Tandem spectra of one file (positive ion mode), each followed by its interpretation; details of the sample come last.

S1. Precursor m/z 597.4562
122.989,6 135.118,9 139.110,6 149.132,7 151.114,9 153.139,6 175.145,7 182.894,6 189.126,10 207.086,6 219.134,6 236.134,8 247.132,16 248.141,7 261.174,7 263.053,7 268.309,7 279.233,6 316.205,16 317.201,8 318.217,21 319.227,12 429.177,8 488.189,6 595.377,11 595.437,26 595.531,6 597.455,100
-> Best ion formula, uncertain: C36H62NaO5+. This ion alone may not settle the call. Retention time: 13.3 min.

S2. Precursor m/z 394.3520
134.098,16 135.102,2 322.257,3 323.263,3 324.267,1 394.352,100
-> [M+H]+ of C28H43N, probably DODPA, CC(C)(C)CC(C)(C)c1ccc(Nc2ccc(C(C)(C)CC(C)(C)C)cc2)cc1. (p = 0.71). Retention time: 14.1 min.
Peak assignments: 134.098 C9H12N+; 322.257 C23H32N+ from *C(C)(C)c1ccc(Nc2ccc(C(C)(C)CC(C)(C)C)cc2)cc1; 394.352 C28H44N+ precursor
Candidates for C28H43N [M+H]+, with the chance of each: 0.71 DODPA, CC(C)(C)CC(C)(C)c1ccc(Nc2ccc(C(C)(C)CC(C)(C)C)cc2)cc1; 0.12 CCCCCC(C)(C)c1ccc(Nc2ccc(C(C)(C)CCCCC)cc2)cc1; 0.04 CCC(C)(C)C(C)(C)c1ccc(Nc2ccc(C(C)(C)C(C)(C)CC)cc2)cc1; 0.13 other

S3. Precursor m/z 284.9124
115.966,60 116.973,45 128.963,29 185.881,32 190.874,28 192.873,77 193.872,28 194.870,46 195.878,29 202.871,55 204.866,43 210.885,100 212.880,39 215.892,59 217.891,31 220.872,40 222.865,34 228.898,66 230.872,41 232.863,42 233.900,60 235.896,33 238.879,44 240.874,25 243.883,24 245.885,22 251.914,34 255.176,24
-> Likely inorganic or metal-containing ion. (p = 0.80). Retention time: 15.5 min.

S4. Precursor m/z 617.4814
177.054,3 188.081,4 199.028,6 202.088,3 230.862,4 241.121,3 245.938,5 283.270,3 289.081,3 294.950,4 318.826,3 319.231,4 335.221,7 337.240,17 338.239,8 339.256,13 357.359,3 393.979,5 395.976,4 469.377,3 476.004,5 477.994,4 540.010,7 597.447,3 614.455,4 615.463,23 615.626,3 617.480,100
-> Best ion formula, uncertain: C36H66NaO6+. This scan alone may not settle the call. Retention time: 13.2 min.

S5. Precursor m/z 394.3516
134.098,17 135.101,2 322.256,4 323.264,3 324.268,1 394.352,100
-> [M+H]+ of C28H43N, probably DODPA, CC(C)(C)CC(C)(C)c1ccc(Nc2ccc(C(C)(C)CC(C)(C)C)cc2)cc1. Class: Benzene and substituted derivatives. (p = 0.71). Retention time: 14.1 min.
Peak assignments: 134.098 C9H12N+; 322.256 C23H32N+ from *C(C)(C)c1ccc(Nc2ccc(C(C)(C)CC(C)(C)C)cc2)cc1; 394.352 C28H44N+ precursor
Candidates for C28H43N [M+H]+, with the chance of each: 0.71 DODPA, CC(C)(C)CC(C)(C)c1ccc(Nc2ccc(C(C)(C)CC(C)(C)C)cc2)cc1; 0.12 CCCCCC(C)(C)c1ccc(Nc2ccc(C(C)(C)CCCCC)cc2)cc1; 0.04 CCC(C)(C)C(C)(C)c1ccc(Nc2ccc(C(C)(C)C(C)(C)CC)cc2)cc1; 0.13 other

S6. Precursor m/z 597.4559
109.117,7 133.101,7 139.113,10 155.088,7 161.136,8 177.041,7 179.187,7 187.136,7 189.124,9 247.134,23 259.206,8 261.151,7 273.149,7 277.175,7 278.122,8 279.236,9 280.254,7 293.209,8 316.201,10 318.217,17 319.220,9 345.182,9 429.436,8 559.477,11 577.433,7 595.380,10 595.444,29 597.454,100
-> Best ion formula, uncertain: C36H62NaO5+. This ion alone may not settle the call. Retention time: 13.3 min.

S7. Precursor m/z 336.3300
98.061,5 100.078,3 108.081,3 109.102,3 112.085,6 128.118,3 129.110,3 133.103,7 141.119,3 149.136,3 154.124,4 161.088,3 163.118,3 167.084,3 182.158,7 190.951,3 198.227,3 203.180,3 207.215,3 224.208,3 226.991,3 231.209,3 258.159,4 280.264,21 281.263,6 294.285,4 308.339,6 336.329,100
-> Best ion formula, uncertain: C22H42NO+. This scan alone may not settle the call. Retention time: 13.2 min.

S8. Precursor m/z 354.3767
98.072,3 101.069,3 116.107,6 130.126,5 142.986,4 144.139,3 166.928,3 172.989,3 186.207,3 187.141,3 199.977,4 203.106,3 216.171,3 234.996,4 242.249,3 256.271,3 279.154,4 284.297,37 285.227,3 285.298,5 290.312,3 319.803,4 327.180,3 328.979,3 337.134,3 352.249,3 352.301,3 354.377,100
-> C23H48NO+; most likely C23H47NO as [M+H]+. No structure assigned. (p = 0.74). Retention time: 13.8 min.
Peak assignments: 116.107 C6H14NO+; 144.139 C8H18NO+; 242.249 C15H32NO+ loss of C8H16; 284.297 C18H38NO+ loss of C5H10; 354.377 C23H48NO+ precursor

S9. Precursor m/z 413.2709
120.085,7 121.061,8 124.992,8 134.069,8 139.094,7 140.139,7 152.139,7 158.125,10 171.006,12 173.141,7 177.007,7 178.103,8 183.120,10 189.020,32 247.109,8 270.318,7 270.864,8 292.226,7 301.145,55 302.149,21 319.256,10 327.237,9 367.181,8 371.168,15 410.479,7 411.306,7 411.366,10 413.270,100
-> Best ion formula, uncertain: C24H38NaO4+. Retention time: 13.4 min.

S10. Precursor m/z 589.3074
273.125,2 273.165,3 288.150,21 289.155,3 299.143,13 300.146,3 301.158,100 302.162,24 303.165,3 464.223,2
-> [M+H]+ of C33H40N4O6; a weak lead is CCC1=C(C)C(=O)NC1=Cc1[nH]c(Cc2[nH]c(CC3=NC(=O)C(C)=C3CC)c(CCC(=O)O)c2C)c(C)c1CCC(=O)O or something close to it. Class: Tetrapyrroles and derivatives. (p = 0.51). Retention time: 13.3 min.
Peak assignments: 288.150 C19H18N3+
Candidates for C33H40N4O6 [M+H]+, with the chance of each: 0.25 CCC1=C(C)C(=Cc2[nH]c(Cc3[nH]c(C=C4NC(=O)C(CC)=C4C)c(C)c3CCC(=O)O)c(CCC(=O)O)c2C)NC1=O; 0.20 CCC1=C(C)C(=Cc2[nH]c(Cc3[nH]c(C=C4NC(=O)C(C)=C4CC)c(C)c3CCC(=O)O)c(CCC(=O)O)c2C)NC1=O; 0.06 CCC1=C(C)C(=O)N=C1Cc1[nH]c(Cc2[nH]c(CC3=NC(=O)C(C)=C3CC)c(C)c2CCC(=O)O)c(CCC(=O)O)c1C; 0.04 CCC1=C(C)C(=O)NC1=Cc1[nH]c(Cc2[nH]c(CC3=NC(=O)C(C)=C3CC)c(CCC(=O)O)c2C)c(C)c1CCC(=O)O; 0.45 other

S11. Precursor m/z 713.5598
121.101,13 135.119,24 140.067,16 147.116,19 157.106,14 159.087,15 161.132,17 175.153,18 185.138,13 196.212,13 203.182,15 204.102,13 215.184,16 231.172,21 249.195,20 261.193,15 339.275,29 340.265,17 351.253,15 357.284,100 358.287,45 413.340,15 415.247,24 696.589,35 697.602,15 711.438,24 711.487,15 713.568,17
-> The ion at 357.284 would be the monomer if this is a proton-bound dimer. Small ions: 135.119 C10H15+. Retention time: 13.3 min.

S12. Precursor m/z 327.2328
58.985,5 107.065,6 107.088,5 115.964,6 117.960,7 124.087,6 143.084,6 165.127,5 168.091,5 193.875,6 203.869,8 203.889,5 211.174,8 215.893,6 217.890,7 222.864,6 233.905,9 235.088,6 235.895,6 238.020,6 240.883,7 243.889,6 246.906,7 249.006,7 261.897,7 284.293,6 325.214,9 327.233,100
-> Best ion formula, uncertain: C22H31O2+. This scan alone may not settle the call. Retention time: 14.1 min.

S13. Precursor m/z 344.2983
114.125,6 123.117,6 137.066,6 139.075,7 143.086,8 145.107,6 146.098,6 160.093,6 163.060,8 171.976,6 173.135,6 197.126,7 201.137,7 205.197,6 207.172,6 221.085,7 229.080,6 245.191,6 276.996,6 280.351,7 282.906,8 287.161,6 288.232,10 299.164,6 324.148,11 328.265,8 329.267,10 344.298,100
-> Best ion formula, uncertain: C23H38NO+. This scan alone may not settle the call. Retention time: 13.8 min.

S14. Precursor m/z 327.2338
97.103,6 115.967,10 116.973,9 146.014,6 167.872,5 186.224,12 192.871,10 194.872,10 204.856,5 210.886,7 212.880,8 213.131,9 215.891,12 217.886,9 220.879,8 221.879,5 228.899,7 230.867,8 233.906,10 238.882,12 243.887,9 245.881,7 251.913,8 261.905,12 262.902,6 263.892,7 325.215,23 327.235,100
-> Small ions: 97.103 C7H13+. Retention time: 14.6 min.

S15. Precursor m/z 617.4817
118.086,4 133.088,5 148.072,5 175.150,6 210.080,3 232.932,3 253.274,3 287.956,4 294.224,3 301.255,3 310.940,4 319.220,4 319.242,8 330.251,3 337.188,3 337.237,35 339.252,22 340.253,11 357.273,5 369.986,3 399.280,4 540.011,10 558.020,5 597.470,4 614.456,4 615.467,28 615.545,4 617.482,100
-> Best ion formula, uncertain: C36H66NaO6+. This scan alone may not settle the call. Retention time: 13.2 min.

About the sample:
The study covers: Homo sapiens, Rattus norvegicus
Mass spectrometer: maXis
Preparation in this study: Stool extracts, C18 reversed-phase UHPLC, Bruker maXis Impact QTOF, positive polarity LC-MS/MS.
Material: stool
Method: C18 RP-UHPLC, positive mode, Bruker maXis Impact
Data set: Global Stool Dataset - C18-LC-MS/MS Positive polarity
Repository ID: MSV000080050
